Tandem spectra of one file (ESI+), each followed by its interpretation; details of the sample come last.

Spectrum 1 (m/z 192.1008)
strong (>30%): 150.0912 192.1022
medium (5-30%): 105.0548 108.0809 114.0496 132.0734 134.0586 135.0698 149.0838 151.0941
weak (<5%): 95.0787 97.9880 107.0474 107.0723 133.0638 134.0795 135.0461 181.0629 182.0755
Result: Precursor loses C2H2O to 150.0912. Ion formula C11H14NO2+; adduct and structure open. This scan alone may not settle the call. It comes off at 143 s.

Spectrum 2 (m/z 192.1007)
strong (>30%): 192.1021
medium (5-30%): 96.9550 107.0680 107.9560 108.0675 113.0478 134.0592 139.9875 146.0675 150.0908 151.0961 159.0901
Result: Precursor loses C2H2O to 150.0908. Ion formula probably C11H14NO2+. This scan alone may not settle the call. It comes off at 149 s.

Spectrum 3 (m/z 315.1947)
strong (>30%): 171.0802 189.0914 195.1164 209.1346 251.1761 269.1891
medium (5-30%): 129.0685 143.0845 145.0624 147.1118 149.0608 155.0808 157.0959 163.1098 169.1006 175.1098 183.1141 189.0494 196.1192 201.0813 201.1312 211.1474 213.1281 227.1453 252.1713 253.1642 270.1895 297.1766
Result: Precursor loses CH2O2 to 269.1891. Ion C20H27O3+, likely [M+H]+ of C20H26O3; structure open. It comes off at 264 s.

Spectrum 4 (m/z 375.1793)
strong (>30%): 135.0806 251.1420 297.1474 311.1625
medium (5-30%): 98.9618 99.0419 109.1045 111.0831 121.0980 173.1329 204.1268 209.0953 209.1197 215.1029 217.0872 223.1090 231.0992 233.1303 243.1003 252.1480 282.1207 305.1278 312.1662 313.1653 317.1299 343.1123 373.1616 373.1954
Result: Precursor loses CH2O2 + H2O to 311.1625. Ion formula probably C21H27O6+. It comes off at 242 s.

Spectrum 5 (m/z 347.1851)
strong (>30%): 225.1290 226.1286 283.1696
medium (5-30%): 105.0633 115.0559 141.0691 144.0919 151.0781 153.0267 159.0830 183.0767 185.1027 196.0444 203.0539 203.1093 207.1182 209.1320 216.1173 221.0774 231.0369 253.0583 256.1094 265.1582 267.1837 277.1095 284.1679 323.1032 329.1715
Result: Precursor loses CH2O2 + H2O to 283.1696. Ion C20H27O5+, likely [M+H]+ of C20H26O5; structure open. Some main peaks are unassigned, so the spectrum may be mixed. It comes off at 208 s.

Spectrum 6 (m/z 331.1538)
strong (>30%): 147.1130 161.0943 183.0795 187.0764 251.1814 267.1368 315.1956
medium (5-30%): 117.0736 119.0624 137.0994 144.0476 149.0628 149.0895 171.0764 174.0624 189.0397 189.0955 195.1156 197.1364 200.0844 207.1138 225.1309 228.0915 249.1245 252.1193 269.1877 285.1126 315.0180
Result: Precursor loses C2H6O to 285.1126, CH2O2 + H2O to 267.1368. Ion formula C19H23O5+; adduct and structure open. This scan alone may not settle the call. Some main peaks are unassigned, so the spectrum may be mixed. It comes off at 221 s.

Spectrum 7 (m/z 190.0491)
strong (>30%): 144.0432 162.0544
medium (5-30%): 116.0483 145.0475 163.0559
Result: Precursor loses CO to 162.0544, CH2O2 to 144.0432, C2H2O3 to 116.0483. [M+H]+ of C10H7NO3, probably Kynurenic acid, O=C(O)c1cc(=O)c2ccccc2[nH]1. Class: Quinolines and derivatives. It comes off at 70 s.
Ranked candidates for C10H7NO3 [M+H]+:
- Kynurenic acid, O=C(O)c1cc(=O)c2ccccc2[nH]1 78%
- 8-hydroxy-2-quinolinecarboxylic acid, O=C(O)c1ccc2cccc(O)c2n1 5%
- other 17%

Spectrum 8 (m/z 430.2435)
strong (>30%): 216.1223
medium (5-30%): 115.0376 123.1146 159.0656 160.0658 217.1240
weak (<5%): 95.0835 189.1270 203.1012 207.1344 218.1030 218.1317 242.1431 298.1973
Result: Ion formula probably C21H36NO8+. It comes off at 198 s.

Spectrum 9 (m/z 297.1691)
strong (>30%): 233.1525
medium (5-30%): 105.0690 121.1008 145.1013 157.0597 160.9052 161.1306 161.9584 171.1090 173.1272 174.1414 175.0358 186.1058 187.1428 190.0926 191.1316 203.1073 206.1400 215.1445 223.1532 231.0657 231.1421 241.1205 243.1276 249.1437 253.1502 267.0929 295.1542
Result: Precursor loses CH2O2 + H2O to 233.1525. Ion C16H25O5+, likely [M+H]+ of C16H24O5; structure open. Some main peaks are unassigned, so the spectrum may be mixed. It comes off at 233 s.

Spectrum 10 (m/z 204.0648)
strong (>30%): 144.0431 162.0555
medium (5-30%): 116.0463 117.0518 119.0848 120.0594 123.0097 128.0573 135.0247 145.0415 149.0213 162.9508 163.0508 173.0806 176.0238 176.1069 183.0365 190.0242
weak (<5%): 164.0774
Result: Precursor loses C2H2O to 162.0555, C2H4O2 to 144.0431. Ion formula probably C11H10NO3+. This spectrum alone may not be enough to confirm it. It comes off at 173 s.

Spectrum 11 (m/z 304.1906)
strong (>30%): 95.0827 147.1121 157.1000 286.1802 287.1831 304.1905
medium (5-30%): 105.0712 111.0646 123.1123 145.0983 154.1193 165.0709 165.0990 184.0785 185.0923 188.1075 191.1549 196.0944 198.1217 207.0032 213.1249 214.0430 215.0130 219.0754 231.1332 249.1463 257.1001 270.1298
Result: Precursor loses H2O to 286.1802. Ion formula C18H26NO3+; adduct and structure open. Some main peaks are unassigned, so the spectrum may be mixed. It comes off at 197 s.

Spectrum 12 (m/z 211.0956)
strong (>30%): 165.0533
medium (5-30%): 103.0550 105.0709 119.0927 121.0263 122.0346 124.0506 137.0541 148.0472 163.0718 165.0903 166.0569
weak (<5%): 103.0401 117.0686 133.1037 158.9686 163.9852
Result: Precursor loses C2H6O to 165.0533. Fragments with one fitting formula: 105.0709 C8H9+, 103.0550 C8H7+. No confident formula. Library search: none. It comes off at 179 s.

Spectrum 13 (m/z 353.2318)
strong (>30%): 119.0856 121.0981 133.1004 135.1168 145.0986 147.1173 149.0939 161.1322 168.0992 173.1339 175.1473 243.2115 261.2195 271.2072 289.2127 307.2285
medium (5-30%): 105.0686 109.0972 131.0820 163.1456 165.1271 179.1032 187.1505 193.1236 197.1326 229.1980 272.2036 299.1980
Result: Precursor loses CH2O2 to 307.2285. Ion C20H33O5+, likely [M+H]+ of C20H32O5; structure open. It comes off at 253 s.

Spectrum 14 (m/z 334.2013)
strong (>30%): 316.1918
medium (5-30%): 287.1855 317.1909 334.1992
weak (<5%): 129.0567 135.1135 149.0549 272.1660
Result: Precursor loses H2O to 316.1918. Ion C19H28NO4+, likely [M+H]+ of C19H27NO4; structure open. It comes off at 187 s.
Ranked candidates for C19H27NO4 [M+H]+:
- Drotebanol, COc1ccc2c(c1OC)C13CCN(C)C(C2)C1(O)CCC(O)C3 46%
- other 54%

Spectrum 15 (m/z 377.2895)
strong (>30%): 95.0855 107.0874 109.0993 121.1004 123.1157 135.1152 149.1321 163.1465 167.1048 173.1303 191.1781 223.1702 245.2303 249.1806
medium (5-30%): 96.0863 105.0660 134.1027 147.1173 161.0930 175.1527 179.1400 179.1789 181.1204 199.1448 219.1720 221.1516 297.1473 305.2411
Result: Fragments with one fitting formula: 147.1173 C11H15+, 95.0855 C7H11+. No confident formula. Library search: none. It comes off at 218 s.

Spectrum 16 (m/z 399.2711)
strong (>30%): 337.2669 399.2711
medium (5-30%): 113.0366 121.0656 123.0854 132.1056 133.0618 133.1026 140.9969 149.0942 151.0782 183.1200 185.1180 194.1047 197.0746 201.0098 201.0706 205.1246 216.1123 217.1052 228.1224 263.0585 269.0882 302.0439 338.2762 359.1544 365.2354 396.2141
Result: Fragments with one fitting formula: 133.1026 C10H13+, 121.0656 C8H9O+. No confident formula. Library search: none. It comes off at 219 s.

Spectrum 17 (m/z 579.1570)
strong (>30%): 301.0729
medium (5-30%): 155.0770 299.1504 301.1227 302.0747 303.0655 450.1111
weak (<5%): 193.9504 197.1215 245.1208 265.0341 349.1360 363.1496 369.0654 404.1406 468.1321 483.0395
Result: Ion formula probably C36H30NaO2P2+. This scan alone may not settle the call. It comes off at 154 s.

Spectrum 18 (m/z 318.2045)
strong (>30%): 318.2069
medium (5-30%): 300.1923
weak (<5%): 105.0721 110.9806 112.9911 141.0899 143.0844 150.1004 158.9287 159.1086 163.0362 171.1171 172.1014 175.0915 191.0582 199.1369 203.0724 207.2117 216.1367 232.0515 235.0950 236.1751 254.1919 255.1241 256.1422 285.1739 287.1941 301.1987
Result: Fragments with one fitting formula: 171.1171 C13H15+. No confident formula. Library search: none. It comes off at 196 s.

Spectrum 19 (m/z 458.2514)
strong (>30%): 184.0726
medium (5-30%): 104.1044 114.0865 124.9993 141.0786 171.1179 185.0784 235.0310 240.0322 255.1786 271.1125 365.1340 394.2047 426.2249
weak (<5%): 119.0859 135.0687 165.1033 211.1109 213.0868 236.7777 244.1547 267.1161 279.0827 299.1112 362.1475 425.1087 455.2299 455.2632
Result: Precursor loses CH4O to 426.2249. Fragments with one fitting formula: 171.1179 C13H15+. No confident formula. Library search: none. It comes off at 208 s.

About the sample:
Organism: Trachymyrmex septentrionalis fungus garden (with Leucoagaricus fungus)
Instrument: maXis
Health: healthy
Latitude and longitude as deposited: 34.58 N, 78.45 W
Material: fungus garden
Setting: North Carolina (colony collection site)
Method: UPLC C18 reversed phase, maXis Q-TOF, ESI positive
Extract: dichloromethane-methanol 2:1
Title: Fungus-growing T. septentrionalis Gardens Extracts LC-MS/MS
